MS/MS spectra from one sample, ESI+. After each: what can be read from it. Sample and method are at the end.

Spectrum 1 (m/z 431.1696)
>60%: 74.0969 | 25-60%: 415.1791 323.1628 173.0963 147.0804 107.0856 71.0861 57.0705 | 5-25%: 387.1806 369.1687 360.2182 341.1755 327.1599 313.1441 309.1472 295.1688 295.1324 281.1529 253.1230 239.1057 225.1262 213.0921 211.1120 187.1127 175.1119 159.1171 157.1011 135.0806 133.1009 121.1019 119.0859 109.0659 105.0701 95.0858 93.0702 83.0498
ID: Precursor loses CO2 to 387.1806. Fragments with one fitting formula: 173.0963 C12H13O+, 159.1171 C12H15+, 135.0806 C9H11O+, 121.1019 C9H13+, 119.0859 C9H11+, 107.0856 C8H11+, 105.0701 C8H9+, 95.0858 C7H11+, 93.0702 C7H9+, 83.0498 C5H7O+, 74.0969 C4H12N+, 71.0861 C5H11+, 57.0705 C4H9+. Formula: undetermined. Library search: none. Retention 340 s.

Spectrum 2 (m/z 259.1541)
>60%: 125.0964 [C8H13O+] 97.1017 [C7H13+] | 25-60%: 213.1278 199.1129 185.1325 185.0965 171.1168 157.1011 [C12H13+] 145.1010 [C11H13+] 143.0858 [C11H11+] 107.0861 [C8H11+] 83.0860 [C6H11+] 55.0550 [C4H7+] | 5-25%: 241.1221 241.0871 231.1386 217.8358 217.1226 213.1639 213.0911 203.1277 [C10H19O4+ loss of C3H4O] 199.1480 189.1126 [C9H17O4+ loss of C4H6O] 189.0913 [C12H13O2+ loss of CH10O3] 171.0811 [C12H11O+ loss of CH12O4] 159.1170 [C12H15+] 153.0916 [C9H13O2+] 135.0809 [C9H11O+] 133.1014 [C10H13+] 131.0859 [C10H11+] 119.0859 [C9H11+] 100.1125 93.0703 [C7H9+] 69.0343 [C4H5O+] 67.0549 [C5H7+] 57.0343 [C3H5O+]
ID: Best ion formula, uncertain: C13H23O5+. The call may need more than this one scan. Retention 342 s.
Structure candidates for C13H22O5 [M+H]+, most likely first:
- dibutyl 3-oxopentanedioate, CCCCOC(=O)CC(=O)CC(=O)OCCCC (10%)
- dibutyl 2-acetylpropanedioate, CCCCOC(=O)C(C(C)=O)C(=O)OCCCC (9%)
- not listed (81%)

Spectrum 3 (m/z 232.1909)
>60%: 106.0867 [C4H12NO2+ from *N(CCO)CCO] 88.0762 [C4H10NO+] | 25-60%: 171.1379 [C10H19O2+ loss of C2H7NO] | 5-25%: 70.0658 [C4H8N+] 57.0706 [C4H9+ from *CCCC] | <5%: 232.1887 214.1809 187.1118 186.1352 174.1283 159.1167 127.1119 [C8H15O+ from *C(=O)CCCCCCC]
ID: Likely N,N-bis(2-hydroxyethyl)octanamide, CCCCCCCC(=O)N(CCO)CCO (C12H25NO3, [M+H]+). Class: Fatty Acyls. Retention 343 s.
Structure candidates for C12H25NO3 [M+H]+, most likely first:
- N,N-bis(2-hydroxyethyl)octanamide, CCCCCCCC(=O)N(CCO)CCO (77%)
- not listed (23%)

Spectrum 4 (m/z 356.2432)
>60%: 74.0970 [C4H12N+] | 5-25%: 57.0706 [C4H9+] | <5%: 321.1327 310.1512 303.3199 303.1208 268.1086 260.1331 196.2136 114.0915 [C6H12NO+] 105.0700
ID: Best ion formula, uncertain: C19H34NO5+. Retention 344 s.

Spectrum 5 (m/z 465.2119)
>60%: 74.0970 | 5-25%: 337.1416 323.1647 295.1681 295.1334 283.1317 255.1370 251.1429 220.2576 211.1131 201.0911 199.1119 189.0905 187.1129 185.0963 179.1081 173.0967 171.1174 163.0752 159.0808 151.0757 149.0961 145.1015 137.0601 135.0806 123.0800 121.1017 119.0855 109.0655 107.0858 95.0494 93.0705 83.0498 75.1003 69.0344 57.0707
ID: Best ion formula, uncertain: C24H33O9+. Retention 347 s.

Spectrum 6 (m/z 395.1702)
>60%: 74.0971 | 25-60%: 217.9282 149.0236 [C8H5O3+] | 5-25%: 331.1537 313.1437 [C19H21O4+ loss of CH6O4] 303.1586 285.1483 271.1325 257.1178 [C16H17O3+] 243.1387 [C16H19O2+] 229.1226 [C15H17O2+] 225.1271 203.1070 [C13H15O2+] 201.1276 [C14H17O+] 199.1125 [C14H15O+] 187.1120 [C13H15O+] 185.1330 [C14H17+] 183.1172 [C14H15+] 175.0746 173.0966 [C12H13O+] 171.1171 [C13H15+] 169.1009 [C13H13+] 159.1172 [C12H15+] 157.1018 [C12H13+] 151.0758 [C9H11O2+] 145.1015 [C11H13+] 133.1015 [C10H13+] 123.0807 [C8H11O+] 121.1014 [C9H13+] 119.0858 [C9H11+] 109.0655 [C7H9O+] 107.0862 [C8H11+] 93.0704 [C7H9+] 83.0497 [C5H7O+] 75.1006 57.0706 [C4H9+]
ID: C20H27O8+; most likely C20H26O8 as [M+H]+. No structure assigned. Retention 352 s.

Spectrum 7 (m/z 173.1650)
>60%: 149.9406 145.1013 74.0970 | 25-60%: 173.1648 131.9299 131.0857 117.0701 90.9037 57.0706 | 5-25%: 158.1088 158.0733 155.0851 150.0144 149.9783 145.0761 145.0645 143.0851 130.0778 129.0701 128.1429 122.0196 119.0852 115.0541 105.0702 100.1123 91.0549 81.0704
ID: Best ion formula, uncertain: C9H21N2O+. This ion alone may not settle the call. Much of the strong signal is not assigned to this ion. Retention 352 s.

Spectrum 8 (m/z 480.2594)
>60%: 74.0971 [C4H12N+] | 5-25%: 448.2885 104.1076 [C5H14NO+] 57.0706 [C4H9+] | <5%: 132.1022 109.0650
ID: Best ion formula, uncertain: C25H38NO8+. Retention 355 s.

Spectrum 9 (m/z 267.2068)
>60%: 250.1801 137.0962 [C9H13O+] | 25-60%: 96.0813 [C6H10N+] | 5-25%: 267.2065 [precursor] 249.1485 231.1374 221.1155 220.0448 203.1068 165.0916 [C10H13O2+] 161.1325 [C12H17+] 161.0960 151.0752 [C9H11O2+] 147.1169 [C11H15+] 147.0809 133.1012 [C10H13+] 126.0913 [C7H12NO+] 119.0857 [C9H11+] 114.0915 [C6H12NO+] 109.1015 [C8H13+] 109.0649 [C7H9O+] 107.0856 [C8H11+] 98.0966 [C6H12N+] 95.0858 [C7H11+] 93.0702 [C7H9+] 91.0545 [C7H7+] 81.0703 [C6H9+] 69.0704 [C5H9+] 67.0549 [C5H7+] | <5%: 221.1537 [C14H21O2+ loss of CH6N2] 207.1371 207.0992 203.1433 [C14H19O+ loss of CH8N2O] 193.1019 179.1069 [C11H15O2+ loss of C4H12N2] 157.1013 [C12H13+]
ID: Ion formula C15H27N2O2+; adduct and structure open. Retention 356 s.

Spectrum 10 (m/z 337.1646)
>60%: 319.2258 319.1537 301.1428 273.1484 245.1532 231.1391 [C15H19O2+] 217.1220 135.0803 [C9H11O+] | 25-60%: 337.1642 [precursor] 291.1580 259.1317 255.1379 [C17H19O2+ loss of CH6O4] 227.1421 218.8684 213.1263 199.1116 [C14H15O+] 189.0907 187.1115 [C13H15O+] 185.1322 [C14H17+] 185.0959 [C13H13O+] 173.0955 171.1163 161.0959 [C11H13O+] 159.1170 [C12H15+] 159.0805 [C11H11O+] 157.1012 [C12H13+] 145.1010 [C11H13+] 133.1013 [C10H13+] 123.0804 [C8H11O+] 121.1011 [C9H13+] 119.0853 [C9H11+] 109.0647 [C7H9O+] 107.0856 [C8H11+] 105.0701 [C8H9+] 87.0445 [C4H7O2+] 81.0702 [C6H9+]
ID: Ion formula C18H25O6+; adduct and structure open. Retention 358 s.

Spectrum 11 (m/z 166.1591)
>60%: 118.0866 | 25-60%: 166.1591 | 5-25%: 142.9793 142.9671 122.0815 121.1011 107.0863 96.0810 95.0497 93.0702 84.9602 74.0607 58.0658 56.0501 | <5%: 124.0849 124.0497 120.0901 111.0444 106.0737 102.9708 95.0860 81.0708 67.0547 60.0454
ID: Best ion formula, uncertain: C11H20N+. May be an in-source fragment. Retention 360 s.

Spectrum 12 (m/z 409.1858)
>60%: 74.0971 | 25-60%: 218.1010 | 5-25%: 391.1756 [C21H27O7+ loss of H2O] 373.1648 327.1590 271.1319 229.1236 [C15H17O2+] 211.1116 [C15H15O+] 203.1068 [C13H15O2+] 201.0910 [C13H13O2+] 197.0969 [C14H13O+] 189.0915 [C12H13O2+] 187.0758 [C12H11O2+] 185.0961 [C13H13O+] 175.1119 [C12H15O+] 173.0968 [C12H13O+] 171.1168 [C13H15+] 171.0820 [C12H11O+] 149.0965 [C10H13O+] 147.1165 [C11H15+] 145.1014 [C11H13+] 135.0810 [C9H11O+] 133.1020 [C10H13+] 125.0598 [C7H9O2+] 123.0804 [C8H11O+] 121.1013 [C9H13+] 121.0649 [C8H9O+] 119.0860 [C9H11+] 109.0651 [C7H9O+] 107.0859 [C8H11+] 105.0706 [C8H9+] 95.0492 [C6H7O+] 93.0703 [C7H9+] 75.1005 69.0342 [C4H5O+] 57.0707 [C4H9+]
ID: Best ion formula, uncertain: C21H29O8+. Retention 371 s.

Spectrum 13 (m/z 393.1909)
>60%: 74.0971 | 25-60%: 329.1751 [C20H25O4+ loss of CH2O2 + H2O] 301.1804 [C19H25O3+ loss of C2H4O4] 269.1529 255.1369 213.1275 [C15H17O+] 173.0965 [C12H13O+] 145.1015 [C11H13+] 107.0857 [C8H11+] 95.0861 [C7H11+] 83.0497 [C5H7O+] | 5-25%: 329.1359 311.1645 [C20H23O3+ loss of CH6O4] 301.1439 [C18H21O4+ loss of C3H8O3] 287.1645 [C18H23O3+] 283.1693 241.1215 231.1389 [C15H19O2+] 227.1066 [C15H15O2+] 217.1227 [C14H17O2+] 203.1062 197.1321 191.1066 [C12H15O2+] 187.1118 [C13H15O+] 177.0917 [C11H13O2+] 175.1118 [C12H15O+] 171.1173 [C13H15+] 159.1168 [C12H15+] 157.1013 [C12H13+] 149.0966 [C10H13O+] 135.0807 [C9H11O+] 123.0807 [C8H11O+] 121.1017 [C9H13+] 109.0653 [C7H9O+] 105.0702 [C8H9+] 81.0703 [C6H9+]
ID: Best ion formula, uncertain: C21H29O7+. Retention 371 s.

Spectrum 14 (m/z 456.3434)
>60%: 114.0917 [C6H12NO+] 74.0971 [C4H12N+] | 5-25%: 372.2859 355.2594 [C19H35N2O4+] 354.2749 259.2011 242.1752 [C13H24NO3+] 146.1174 [C7H16NO2+] 129.0914 [C7H13O2+] 69.0704 [C5H9+] 57.0706 [C4H9+] | <5%: 456.3433 [precursor] 341.2441 303.3316 241.1903 228.1592 227.1750 209.1652 113.1079 96.0811 [C6H10N+] 59.0498
ID: C24H46N3O5+; most likely C24H45N3O5 as [M+H]+. No structure assigned. Class: Fatty Acyls. Retention 380 s.

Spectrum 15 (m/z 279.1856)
>60%: 237.1388 [C16H17N2+ loss of C3H6] 236.1309 [C16H16N2+•] | 25-60%: 221.1074 [C15H13N2+ loss of C4H10] | 5-25%: 279.1866 [precursor] 264.1575 208.0998 [C14H12N2+•] | <5%: 237.1663 233.1543 233.1169 219.1387 219.1010 215.1432 215.1059 205.1223 201.0914 191.1069 187.1121 177.0909 175.1126 173.1326 [C13H17+] 173.0962 159.1171 159.0807 147.1172 145.1017 133.1008 131.0855 119.0859 107.0861 81.0706
ID: C19H23N2+; most likely C19H22N2 as [M+H]+. No structure assigned. Retention 381 s.
Structure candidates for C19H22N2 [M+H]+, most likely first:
- CCN(c1ccc(-c2cc3ccccc3[nH]2)cc1)C(C)C (in silico) (10%)
- not listed (90%)

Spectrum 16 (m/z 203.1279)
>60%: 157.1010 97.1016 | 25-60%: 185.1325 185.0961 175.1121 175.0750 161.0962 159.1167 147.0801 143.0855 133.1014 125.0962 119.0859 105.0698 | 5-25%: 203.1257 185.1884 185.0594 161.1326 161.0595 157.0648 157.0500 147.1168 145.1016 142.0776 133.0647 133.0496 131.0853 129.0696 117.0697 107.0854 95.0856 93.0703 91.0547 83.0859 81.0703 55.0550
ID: C10H19O4+; most likely C10H18O4 as [M+H]+. No structure assigned. Retention 382 s.

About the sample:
Source given for the study: environmental samples
Mass spectrometer: Q Exactive HF
Study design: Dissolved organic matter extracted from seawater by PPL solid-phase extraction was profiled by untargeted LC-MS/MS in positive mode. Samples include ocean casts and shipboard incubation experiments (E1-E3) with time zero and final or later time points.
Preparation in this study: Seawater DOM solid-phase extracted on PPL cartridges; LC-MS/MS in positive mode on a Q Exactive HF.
Extract: PPL solid-phase extraction
Method: LC-MS/MS positive mode, Q Exactive HF
Setting: incubation experiment E1
Material: seawater dissolved organic matter
Dataset: LC-MS/MS based non-targeted metabolomics from PPL solid-phase-extracted DOM from EXPORTS
Repository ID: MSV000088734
